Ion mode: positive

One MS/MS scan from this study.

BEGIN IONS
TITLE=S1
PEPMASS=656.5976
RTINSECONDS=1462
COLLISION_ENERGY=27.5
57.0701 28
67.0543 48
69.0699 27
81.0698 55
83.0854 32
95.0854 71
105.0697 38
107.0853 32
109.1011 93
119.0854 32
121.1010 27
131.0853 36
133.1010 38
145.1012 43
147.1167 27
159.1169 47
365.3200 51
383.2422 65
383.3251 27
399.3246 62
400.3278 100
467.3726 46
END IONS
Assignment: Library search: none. Formula: undetermined. Fragments with one fitting formula: 159.1169 C12H15+, 147.1167 C11H15+, 145.1012 C11H13+, 133.1010 C10H13+, 131.0853 C10H11+, 119.0854 C9H11+, 109.1011 C8H13+, 107.0853 C8H11+, 105.0697 C8H9+, 95.0854 C7H11+, 83.0854 C6H11+, 81.0698 C6H9+, 69.0699 C5H9+, 67.0543 C5H7+, 57.0701 C4H9+.
